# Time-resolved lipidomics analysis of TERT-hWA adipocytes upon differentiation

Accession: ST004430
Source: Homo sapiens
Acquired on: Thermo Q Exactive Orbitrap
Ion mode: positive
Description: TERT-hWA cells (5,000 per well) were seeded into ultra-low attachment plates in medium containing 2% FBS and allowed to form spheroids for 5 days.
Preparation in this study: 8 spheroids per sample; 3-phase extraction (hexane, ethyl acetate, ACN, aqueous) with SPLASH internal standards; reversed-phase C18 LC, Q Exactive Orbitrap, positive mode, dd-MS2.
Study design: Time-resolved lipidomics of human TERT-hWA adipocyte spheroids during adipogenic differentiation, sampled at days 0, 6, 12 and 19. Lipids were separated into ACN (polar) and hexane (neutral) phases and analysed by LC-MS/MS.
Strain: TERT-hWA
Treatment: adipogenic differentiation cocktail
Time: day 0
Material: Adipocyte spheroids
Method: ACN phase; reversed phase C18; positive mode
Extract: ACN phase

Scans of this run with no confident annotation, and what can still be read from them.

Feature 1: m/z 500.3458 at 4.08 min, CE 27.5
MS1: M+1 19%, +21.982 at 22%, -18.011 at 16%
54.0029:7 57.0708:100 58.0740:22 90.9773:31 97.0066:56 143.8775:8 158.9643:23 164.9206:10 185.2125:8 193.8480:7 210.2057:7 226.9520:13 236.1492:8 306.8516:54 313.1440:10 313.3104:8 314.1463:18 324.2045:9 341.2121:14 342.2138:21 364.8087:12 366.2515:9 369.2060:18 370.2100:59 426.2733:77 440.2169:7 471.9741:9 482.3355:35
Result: Ion formula C31H47O5+; adduct and structure open. The selected precursor is its M+1 isotope peak.

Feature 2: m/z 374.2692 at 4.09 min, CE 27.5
57.0708:19[C4H9+] 90.9773:5 97.0087:4 98.9847:5 121.0287:19[C7H5O2+] 164.9205:14 174.9918:3 177.0912:49[C11H13O2+] 180.8950:4 245.1176:93[C15H17O3+] 299.1647:3 300.1674:11 301.1802:100[C19H25O3+] 305.1750:7 306.8516:18 357.2430:6[C23H33O3+] 361.2380:14
Result: Likely formula C23H32O3 ([M+NH4]+, ion C23H36NO3+). The spectrum may be mixed.

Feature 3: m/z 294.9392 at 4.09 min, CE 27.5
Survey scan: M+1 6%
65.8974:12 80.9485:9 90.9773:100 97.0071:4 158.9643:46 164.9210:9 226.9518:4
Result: Likely inorganic or metal-containing ion.

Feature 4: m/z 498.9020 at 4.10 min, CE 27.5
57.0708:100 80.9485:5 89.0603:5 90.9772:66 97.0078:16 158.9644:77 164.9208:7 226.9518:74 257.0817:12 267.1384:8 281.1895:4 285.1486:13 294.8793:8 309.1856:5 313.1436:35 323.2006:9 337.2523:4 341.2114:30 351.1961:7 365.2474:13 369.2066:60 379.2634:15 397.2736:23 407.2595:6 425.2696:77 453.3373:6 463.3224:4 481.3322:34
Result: Likely inorganic or metal-containing ion. This scan alone may not settle the call. The spectrum may be mixed.

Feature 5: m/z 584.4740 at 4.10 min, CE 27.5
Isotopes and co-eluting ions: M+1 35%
57.0708:23[C4H9+] 62.9756:3 69.0708:3 70.8882:3 71.0863:33[C5H11+] 72.9335:3 73.0655:6[C4H9O+] 85.1018:17[C6H13+] 87.0448:6[C4H7O2+] 89.0604:100[C4H9O2+] 90.9773:4 97.0080:9 97.1018:7[C7H13+] 107.0709:6[C4H11O3+] 127.1483:5[C9H19+] 130.0866:4 133.0862:87[C6H13O3+] 149.1176:17[C7H17O3+] 164.9211:4 177.1124:19[C8H17O4+] 270.3004:4 283.1748:5 371.2275:4[C16H35O9+] 395.7488:3 496.6956:4
Result: [M+NH4]+ of C30H62O9; a weak lead is CCCCCCCCCCCCCCOCCOCCOCCOCCOCCOCCOCCOCCO or something close to it.
Possible structures for C30H62O9 [M+NH4]+ (probability): CCCCCCCCCCCCCCOCCOCCOCCOCCOCCOCCOCCOCCO: 0.59 | not listed: 0.41

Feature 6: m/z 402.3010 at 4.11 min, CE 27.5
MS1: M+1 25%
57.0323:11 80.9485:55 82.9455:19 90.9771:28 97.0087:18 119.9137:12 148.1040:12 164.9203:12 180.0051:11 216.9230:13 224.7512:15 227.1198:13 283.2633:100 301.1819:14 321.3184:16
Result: Tentative composition C25H40NO3+. Some main peaks are unassigned, so the spectrum may be mixed.

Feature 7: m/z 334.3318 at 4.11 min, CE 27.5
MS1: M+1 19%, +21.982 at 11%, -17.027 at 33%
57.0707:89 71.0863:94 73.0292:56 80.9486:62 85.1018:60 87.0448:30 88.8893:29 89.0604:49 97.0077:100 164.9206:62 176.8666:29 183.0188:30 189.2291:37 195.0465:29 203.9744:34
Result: Tentative composition C19H44NO3+.

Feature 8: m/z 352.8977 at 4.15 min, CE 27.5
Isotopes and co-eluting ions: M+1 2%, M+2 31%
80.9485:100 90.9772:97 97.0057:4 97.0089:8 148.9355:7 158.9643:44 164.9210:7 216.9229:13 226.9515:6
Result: Likely inorganic or metal-containing ion.

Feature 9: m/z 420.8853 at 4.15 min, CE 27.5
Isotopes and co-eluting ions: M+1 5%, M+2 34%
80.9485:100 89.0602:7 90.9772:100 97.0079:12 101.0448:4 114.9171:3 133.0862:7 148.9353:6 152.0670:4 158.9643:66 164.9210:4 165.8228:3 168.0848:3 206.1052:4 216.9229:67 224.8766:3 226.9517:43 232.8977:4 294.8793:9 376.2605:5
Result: Likely inorganic or metal-containing ion.

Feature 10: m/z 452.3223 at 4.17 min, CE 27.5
57.0707:7[C4H9+ (piece *CCCC)] 69.0707:3 71.0863:4 89.0604:100[C4H9O2+] 97.0079:17 101.0966:5[C6H13O+ (piece *CCOCCCC)] 107.0708:14[C4H11O3+] 111.0446:5[C6H7O2+] 133.0862:87[C6H13O3+] 145.1227:48[C8H17O2+ (piece *CCOCCOCCCC)] 149.0236:7[C8H5O3+] 149.1176:19[C7H17O3+] 151.0970:8[C6H15O4+] 155.0706:46[C8H11O3+] 157.0862:14[C8H13O3+] 163.1331:75[C8H19O3+ (piece *OCCOCCOCCCC)] 164.9210:6 173.0811:9[C8H13O4+] 177.1123:17[C8H17O4+] 180.8951:3 195.1229:4[C8H19O5+] 217.1073:21[C10H17O5+] 239.1493:47[C10H23O6+] 255.1595:12 261.1340:8 273.1698:5 317.1964:22 340.9592:3
Result: [M+NH4]+ of C22H42O8, probably Bis[2-(2-butoxyethoxy)ethyl] hexandioate, CCCCOCCOCCOC(=O)CCCCC(=O)OCCOCCOCCCC. The spectrum may be mixed.
Possible structures for C22H42O8 [M+NH4]+ (probability): Bis[2-(2-butoxyethoxy)ethyl] hexandioate, CCCCOCCOCCOC(=O)CCCCC(=O)OCCOCCOCCCC: 0.71 | not listed: 0.29

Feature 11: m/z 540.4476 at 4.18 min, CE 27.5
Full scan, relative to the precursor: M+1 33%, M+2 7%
57.0707:11[C4H9+] 69.0706:5[C5H9+] 71.0863:14[C5H11+] 73.0656:5[C4H9O+] 83.0863:4 85.1018:16[C6H13+] 89.0603:100 97.0063:8 107.0707:8[C4H11O3+] 111.1172:4 127.1480:4 133.0862:81 134.1789:3 149.1173:14[C7H17O3+] 177.1124:17 254.1248:3 327.2015:9[C14H31O8+] 342.8655:3 522.1326:4
Result: [M+NH4]+ of C28H58O8; a weak lead is CCCCCCCCCCCCCCOCCOCCOCCOCCOCCOCCOCCO or something close to it. Likely class: Organooxygen compounds.
Possible structures for C28H58O8 [M+NH4]+ (probability): CCCCCCCCCCCCCCOCCOCCOCCOCCOCCOCCOCCO: 0.57 | not listed: 0.43

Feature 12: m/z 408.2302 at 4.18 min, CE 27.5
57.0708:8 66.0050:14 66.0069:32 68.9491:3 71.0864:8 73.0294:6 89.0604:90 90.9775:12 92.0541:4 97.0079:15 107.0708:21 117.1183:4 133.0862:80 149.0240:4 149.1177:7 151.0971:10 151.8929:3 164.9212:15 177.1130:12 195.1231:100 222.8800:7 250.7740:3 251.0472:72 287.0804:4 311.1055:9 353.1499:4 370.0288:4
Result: Fragments with one fitting formula: 151.0971 C6H15O4+, 149.1177 C7H17O3+, 133.0862 C6H13O3+, 107.0708 C4H11O3+, 89.0604 C4H9O2+. No confident formula. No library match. The spectrum may be mixed.

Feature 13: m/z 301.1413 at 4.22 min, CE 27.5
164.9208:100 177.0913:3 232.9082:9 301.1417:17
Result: Ion formula C16H22NaO4+; adduct and structure open. This ion alone may not settle the call. Some main peaks are unassigned, so the spectrum may be mixed. The spectrum may be mixed.

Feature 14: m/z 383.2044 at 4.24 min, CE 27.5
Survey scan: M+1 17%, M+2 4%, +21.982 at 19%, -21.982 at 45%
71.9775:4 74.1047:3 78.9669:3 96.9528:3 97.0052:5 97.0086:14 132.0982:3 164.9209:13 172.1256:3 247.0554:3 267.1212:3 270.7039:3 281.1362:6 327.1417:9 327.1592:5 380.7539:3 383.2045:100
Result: Tentative composition C18H32NaO7+.

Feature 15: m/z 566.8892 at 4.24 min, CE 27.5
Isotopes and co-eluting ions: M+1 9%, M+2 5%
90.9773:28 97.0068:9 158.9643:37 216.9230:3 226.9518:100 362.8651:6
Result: Likely inorganic or metal-containing ion.

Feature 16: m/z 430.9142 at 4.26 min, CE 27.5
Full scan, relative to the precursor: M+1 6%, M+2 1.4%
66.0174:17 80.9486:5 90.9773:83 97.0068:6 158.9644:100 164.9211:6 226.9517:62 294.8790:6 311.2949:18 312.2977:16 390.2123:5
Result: Reads as salt cluster ion (C6H6O12Na7+).

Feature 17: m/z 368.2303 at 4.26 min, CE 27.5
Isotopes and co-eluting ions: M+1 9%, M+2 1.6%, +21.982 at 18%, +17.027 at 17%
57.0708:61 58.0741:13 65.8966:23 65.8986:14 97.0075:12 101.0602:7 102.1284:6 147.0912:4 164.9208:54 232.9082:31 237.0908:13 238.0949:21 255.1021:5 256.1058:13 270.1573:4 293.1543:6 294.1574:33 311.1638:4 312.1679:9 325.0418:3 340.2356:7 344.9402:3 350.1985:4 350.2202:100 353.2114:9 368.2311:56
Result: Tentative composition C24H31O3+. The selected precursor is its M+1 isotope peak.

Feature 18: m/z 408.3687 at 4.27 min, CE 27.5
57.0707:11[C4H9+] 71.0863:6[C5H11+] 85.1018:4 89.0604:73 90.9772:9 97.0073:15 107.0708:17[C4H11O3+] 133.0862:69 149.0236:6 149.1175:8[C7H17O3+] 151.0969:14[C6H15O4+] 164.9208:7 177.1124:9 195.1231:100[C8H19O5+] 196.7934:3 204.9136:6 209.0808:3 222.8796:7 251.0471:62 264.7390:3 299.3046:3 311.1046:13 311.1221:3 332.6658:3 403.9283:3
Result: Tentative composition C22H50NO5+. The spectrum may be mixed.
Possible structures for C22H46O5 [M+NH4]+ (probability): 2-[2-[2-(2-tetradecoxyethoxy)ethoxy]ethoxy]ethanol, CCCCCCCCCCCCCCOCCOCCOCCOCCO: 0.39 | CCCCCCCCCCCCC(C)OCCOCCOCCOCCO (in silico): 0.03 | not listed: 0.58

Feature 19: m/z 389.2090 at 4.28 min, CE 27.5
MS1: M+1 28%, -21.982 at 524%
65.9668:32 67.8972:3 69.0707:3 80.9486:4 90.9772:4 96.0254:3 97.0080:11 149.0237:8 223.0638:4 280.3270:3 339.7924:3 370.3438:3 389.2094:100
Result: Tentative composition C24H30NaO3+. This ion alone may not settle the call.
